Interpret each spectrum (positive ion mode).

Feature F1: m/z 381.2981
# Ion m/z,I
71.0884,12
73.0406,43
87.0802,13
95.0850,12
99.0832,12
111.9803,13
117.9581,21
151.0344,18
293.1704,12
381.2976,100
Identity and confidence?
Best ion formula, uncertain: C21H42NaO4+. The call may need more than this one scan.

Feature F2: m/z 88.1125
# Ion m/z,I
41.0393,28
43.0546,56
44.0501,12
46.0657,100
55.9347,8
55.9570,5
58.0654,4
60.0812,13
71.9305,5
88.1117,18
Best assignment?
Ion C5H14N+, likely [M+H]+ of C5H13N; structure open. Likely class: Organonitrogen compounds.
Peak formulas, by exact mass: 88.1117 = C5H14N+ (precursor); 60.0812 = C3H10N+; 46.0657 = C2H8N+; 44.0501 = C2H6N+; 43.0546 = C3H7+; 41.0393 = C3H5+
Candidates for C5H13N [M+H]+, with the chance of each: 16% N-ethylpropan-1-amine, CCCNCC; 8% N,N-dimethylpropan-1-amine, CCCN(C)C; 4% N-ethylpropan-2-amine, CCNC(C)C; 3% methanidyl-methyl-propan-2-ylazanium, [CH2-][NH+](C)C(C)C; 69% not listed

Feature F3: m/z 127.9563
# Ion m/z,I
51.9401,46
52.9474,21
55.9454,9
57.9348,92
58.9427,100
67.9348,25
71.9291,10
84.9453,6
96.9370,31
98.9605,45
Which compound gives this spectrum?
Reads as inorganic or metal-containing ion.

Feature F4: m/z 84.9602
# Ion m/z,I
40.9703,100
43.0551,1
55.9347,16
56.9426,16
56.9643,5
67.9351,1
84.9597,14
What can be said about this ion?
Reads as inorganic or metal-containing ion.

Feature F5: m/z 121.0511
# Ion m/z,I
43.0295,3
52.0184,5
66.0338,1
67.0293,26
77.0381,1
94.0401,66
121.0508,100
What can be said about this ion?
[M+H]+ of C5H4N4, probably Purine, c1ncc2nc[nH]c2n1.
Peak formulas, by exact mass: 121.0508 = C5H5N4+ (precursor); 94.0401 = C4H4N3+; 67.0293 = C3H3N2+; 52.0184 = C3H2N+
Candidates for C5H4N4 [M+H]+, with the chance of each: 86% Purine, c1ncc2nc[nH]c2n1; 14% not listed

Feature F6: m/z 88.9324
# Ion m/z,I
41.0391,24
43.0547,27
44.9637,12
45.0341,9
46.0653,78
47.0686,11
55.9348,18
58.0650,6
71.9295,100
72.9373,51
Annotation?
Probably not a sample metabolite as such: iron adduct ion, FeHO2+.

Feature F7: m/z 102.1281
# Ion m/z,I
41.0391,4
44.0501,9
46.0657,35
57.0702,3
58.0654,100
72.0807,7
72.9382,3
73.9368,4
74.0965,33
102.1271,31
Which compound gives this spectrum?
[M+H]+ of C6H15N, probably Triethylamine, CCN(CC)CC. Likely class: Organonitrogen compounds.
Peak formulas, by exact mass: 102.1271 = C6H16N+ (precursor); 74.0965 = C4H12N+; 72.0807 = C4H10N+; 58.0654 = C3H8N+; 46.0657 = C2H8N+; 44.0501 = C2H6N+
Candidates for C6H15N [M+H]+, with the chance of each: 80% Triethylamine, CCN(CC)CC; 20% not listed

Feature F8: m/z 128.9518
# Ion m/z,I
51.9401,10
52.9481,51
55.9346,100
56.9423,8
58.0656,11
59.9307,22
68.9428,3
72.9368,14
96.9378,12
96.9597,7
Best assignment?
Reads as inorganic or metal-containing ion.

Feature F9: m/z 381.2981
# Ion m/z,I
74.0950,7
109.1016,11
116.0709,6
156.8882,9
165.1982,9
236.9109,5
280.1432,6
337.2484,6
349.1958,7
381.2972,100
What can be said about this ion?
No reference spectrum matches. No confident formula. Low-mass fragments fit 116.0709 C5H10NO2+, 109.1016 C8H13+.

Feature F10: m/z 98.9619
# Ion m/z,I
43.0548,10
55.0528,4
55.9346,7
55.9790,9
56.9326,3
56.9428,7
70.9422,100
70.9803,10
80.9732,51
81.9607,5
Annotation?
Reads as inorganic or metal-containing ion.

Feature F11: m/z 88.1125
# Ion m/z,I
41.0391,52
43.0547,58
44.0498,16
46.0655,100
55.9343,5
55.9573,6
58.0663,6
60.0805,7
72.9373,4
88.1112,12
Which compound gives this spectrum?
Ion C5H14N+, likely [M+H]+ of C5H13N; structure open. Likely class: Organonitrogen compounds.
Peak formulas, by exact mass: 88.1112 = C5H14N+ (precursor); 60.0805 = C3H10N+; 46.0655 = C2H8N+; 44.0498 = C2H6N+; 43.0547 = C3H7+; 41.0391 = C3H5+
Candidates for C5H13N [M+H]+, with the chance of each: 16% N-ethylpropan-1-amine, CCCNCC; 8% N,N-dimethylpropan-1-amine, CCCN(C)C; 4% N-ethylpropan-2-amine, CCNC(C)C; 3% methanidyl-methyl-propan-2-ylazanium, [CH2-][NH+](C)C(C)C; 69% not listed

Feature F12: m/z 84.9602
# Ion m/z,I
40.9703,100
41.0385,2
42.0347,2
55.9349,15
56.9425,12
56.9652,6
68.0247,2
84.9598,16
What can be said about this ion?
Reads as inorganic or metal-containing ion.

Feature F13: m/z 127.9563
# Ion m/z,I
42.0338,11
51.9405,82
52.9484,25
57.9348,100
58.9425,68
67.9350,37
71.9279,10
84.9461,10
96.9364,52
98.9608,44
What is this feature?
Reads as inorganic or metal-containing ion.

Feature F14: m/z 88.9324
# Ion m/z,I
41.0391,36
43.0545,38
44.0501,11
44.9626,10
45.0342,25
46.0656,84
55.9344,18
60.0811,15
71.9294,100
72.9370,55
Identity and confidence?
Probably not a sample metabolite as such: iron adduct ion, FeHO2+.

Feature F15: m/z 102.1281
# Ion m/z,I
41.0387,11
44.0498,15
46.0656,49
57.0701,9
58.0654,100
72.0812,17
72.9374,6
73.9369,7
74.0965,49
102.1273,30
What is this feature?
[M+H]+ of C6H15N, probably Triethylamine, CCN(CC)CC. Likely class: Organonitrogen compounds.
Peak formulas, by exact mass: 102.1273 = C6H16N+ (precursor); 74.0965 = C4H12N+; 72.0812 = C4H10N+; 58.0654 = C3H8N+; 57.0701 = C4H9+; 46.0656 = C2H8N+; 44.0498 = C2H6N+; 41.0387 = C3H5+
Candidates for C6H15N [M+H]+, with the chance of each: 80% Triethylamine, CCN(CC)CC; 20% not listed

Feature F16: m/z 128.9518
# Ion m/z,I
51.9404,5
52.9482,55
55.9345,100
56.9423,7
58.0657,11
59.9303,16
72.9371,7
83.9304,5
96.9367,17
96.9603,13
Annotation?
Reads as inorganic or metal-containing ion.

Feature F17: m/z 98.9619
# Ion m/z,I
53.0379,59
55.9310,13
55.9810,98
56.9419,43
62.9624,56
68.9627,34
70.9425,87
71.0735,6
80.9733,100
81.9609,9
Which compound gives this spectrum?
Reads as inorganic or metal-containing ion. This scan alone may not settle the call.

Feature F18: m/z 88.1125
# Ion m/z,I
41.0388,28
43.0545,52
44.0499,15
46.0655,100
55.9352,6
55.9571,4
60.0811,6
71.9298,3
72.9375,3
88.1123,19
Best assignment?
Ion C5H14N+, likely [M+H]+ of C5H13N; structure open. Likely class: Organonitrogen compounds.
Peak formulas, by exact mass: 88.1123 = C5H14N+ (precursor); 60.0811 = C3H10N+; 46.0655 = C2H8N+; 44.0499 = C2H6N+; 43.0545 = C3H7+; 41.0388 = C3H5+
Candidates for C5H13N [M+H]+, with the chance of each: 16% N-ethylpropan-1-amine, CCCNCC; 8% N,N-dimethylpropan-1-amine, CCCN(C)C; 4% N-ethylpropan-2-amine, CCNC(C)C; 3% methanidyl-methyl-propan-2-ylazanium, [CH2-][NH+](C)C(C)C; 69% not listed

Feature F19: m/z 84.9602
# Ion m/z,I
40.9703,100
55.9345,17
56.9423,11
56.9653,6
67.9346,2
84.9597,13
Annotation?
Reads as inorganic or metal-containing ion.

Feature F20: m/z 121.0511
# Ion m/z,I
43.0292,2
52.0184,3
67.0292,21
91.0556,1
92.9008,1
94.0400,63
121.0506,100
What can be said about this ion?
[M+H]+ of C5H4N4, probably Purine, c1ncc2nc[nH]c2n1.
Peak formulas, by exact mass: 121.0506 = C5H5N4+ (precursor); 94.0400 = C4H4N3+; 67.0292 = C3H3N2+; 52.0184 = C3H2N+
Candidates for C5H4N4 [M+H]+, with the chance of each: 86% Purine, c1ncc2nc[nH]c2n1; 14% not listed

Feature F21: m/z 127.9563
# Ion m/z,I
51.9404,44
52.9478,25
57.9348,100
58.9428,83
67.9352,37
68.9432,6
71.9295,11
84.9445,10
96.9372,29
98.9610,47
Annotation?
Reads as inorganic or metal-containing ion.

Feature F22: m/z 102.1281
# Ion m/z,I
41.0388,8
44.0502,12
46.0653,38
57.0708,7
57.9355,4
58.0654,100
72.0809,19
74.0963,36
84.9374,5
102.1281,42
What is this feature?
[M+H]+ of C6H15N, probably Triethylamine, CCN(CC)CC. Likely class: Organonitrogen compounds.
Peak formulas, by exact mass: 102.1281 = C6H16N+ (precursor); 74.0963 = C4H12N+; 72.0809 = C4H10N+; 58.0654 = C3H8N+; 57.0708 = C4H9+; 46.0653 = C2H8N+; 44.0502 = C2H6N+; 41.0388 = C3H5+
Candidates for C6H15N [M+H]+, with the chance of each: 80% Triethylamine, CCN(CC)CC; 20% not listed

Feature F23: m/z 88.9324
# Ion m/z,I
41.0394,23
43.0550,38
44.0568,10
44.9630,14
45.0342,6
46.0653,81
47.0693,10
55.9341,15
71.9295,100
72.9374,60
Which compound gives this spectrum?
Probably not a sample metabolite as such: iron adduct ion, FeHO2+.

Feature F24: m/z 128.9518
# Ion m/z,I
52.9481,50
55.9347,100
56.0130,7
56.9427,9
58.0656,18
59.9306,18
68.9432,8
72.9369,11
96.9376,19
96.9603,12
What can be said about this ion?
Reads as inorganic or metal-containing ion.

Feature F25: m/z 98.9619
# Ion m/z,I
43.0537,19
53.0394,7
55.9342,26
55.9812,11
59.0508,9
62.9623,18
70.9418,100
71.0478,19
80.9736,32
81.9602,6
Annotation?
Reads as inorganic or metal-containing ion.

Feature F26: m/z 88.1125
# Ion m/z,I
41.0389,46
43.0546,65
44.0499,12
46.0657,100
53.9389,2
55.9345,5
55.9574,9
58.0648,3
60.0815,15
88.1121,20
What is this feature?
Ion C5H14N+, likely [M+H]+ of C5H13N; structure open. Likely class: Organonitrogen compounds.
Peak formulas, by exact mass: 88.1121 = C5H14N+ (precursor); 60.0815 = C3H10N+; 46.0657 = C2H8N+; 44.0499 = C2H6N+; 43.0546 = C3H7+; 41.0389 = C3H5+
Candidates for C5H13N [M+H]+, with the chance of each: 16% N-ethylpropan-1-amine, CCCNCC; 8% N,N-dimethylpropan-1-amine, CCCN(C)C; 4% N-ethylpropan-2-amine, CCNC(C)C; 3% methanidyl-methyl-propan-2-ylazanium, [CH2-][NH+](C)C(C)C; 69% not listed

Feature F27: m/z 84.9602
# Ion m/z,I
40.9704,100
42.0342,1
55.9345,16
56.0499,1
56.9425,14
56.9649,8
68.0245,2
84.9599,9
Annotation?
Reads as inorganic or metal-containing ion.

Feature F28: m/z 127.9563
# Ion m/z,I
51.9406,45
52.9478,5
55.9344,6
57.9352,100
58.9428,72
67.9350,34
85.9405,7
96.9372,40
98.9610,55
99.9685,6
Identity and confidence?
Reads as inorganic or metal-containing ion.

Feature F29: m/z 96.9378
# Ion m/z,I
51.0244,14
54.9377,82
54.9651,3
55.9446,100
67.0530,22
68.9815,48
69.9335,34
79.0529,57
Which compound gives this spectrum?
Reads as inorganic or metal-containing ion.

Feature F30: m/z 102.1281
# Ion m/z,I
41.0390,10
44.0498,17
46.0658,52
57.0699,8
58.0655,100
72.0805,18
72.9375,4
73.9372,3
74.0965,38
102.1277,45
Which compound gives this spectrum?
[M+H]+ of C6H15N, probably Triethylamine, CCN(CC)CC. Likely class: Organonitrogen compounds.
Peak formulas, by exact mass: 102.1277 = C6H16N+ (precursor); 74.0965 = C4H12N+; 72.0805 = C4H10N+; 58.0655 = C3H8N+; 57.0699 = C4H9+; 46.0658 = C2H8N+; 44.0498 = C2H6N+; 41.0390 = C3H5+
Candidates for C6H15N [M+H]+, with the chance of each: 80% Triethylamine, CCN(CC)CC; 20% not listed

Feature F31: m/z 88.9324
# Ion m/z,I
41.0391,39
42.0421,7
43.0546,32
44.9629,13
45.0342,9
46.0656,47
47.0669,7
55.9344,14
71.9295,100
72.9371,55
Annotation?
Probably not a sample metabolite as such: iron adduct ion, FeHO2+.

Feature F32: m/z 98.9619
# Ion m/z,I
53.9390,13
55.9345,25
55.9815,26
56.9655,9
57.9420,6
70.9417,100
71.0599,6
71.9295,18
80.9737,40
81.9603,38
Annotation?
Reads as inorganic or metal-containing ion.

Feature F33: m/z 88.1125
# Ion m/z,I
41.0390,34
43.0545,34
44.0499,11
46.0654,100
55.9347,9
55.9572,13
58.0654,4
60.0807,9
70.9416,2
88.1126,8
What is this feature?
Ion C5H14N+, likely [M+H]+ of C5H13N; structure open. Likely class: Organonitrogen compounds.
Peak formulas, by exact mass: 88.1126 = C5H14N+ (precursor); 60.0807 = C3H10N+; 46.0654 = C2H8N+; 44.0499 = C2H6N+; 43.0545 = C3H7+; 41.0390 = C3H5+
Candidates for C5H13N [M+H]+, with the chance of each: 16% N-ethylpropan-1-amine, CCCNCC; 8% N,N-dimethylpropan-1-amine, CCCN(C)C; 4% N-ethylpropan-2-amine, CCNC(C)C; 3% methanidyl-methyl-propan-2-ylazanium, [CH2-][NH+](C)C(C)C; 69% not listed

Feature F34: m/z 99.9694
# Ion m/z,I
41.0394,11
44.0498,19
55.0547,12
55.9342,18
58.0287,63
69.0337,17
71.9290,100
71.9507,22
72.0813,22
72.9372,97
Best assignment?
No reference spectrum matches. No confident formula.

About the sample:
Sample origin: Homo sapiens
Mass spectrometer: 6545 Q-TOF LC/MS
Sample: dose: 40 uL injection
Project: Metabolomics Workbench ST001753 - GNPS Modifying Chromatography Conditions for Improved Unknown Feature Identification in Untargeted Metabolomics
Tags: GNPS
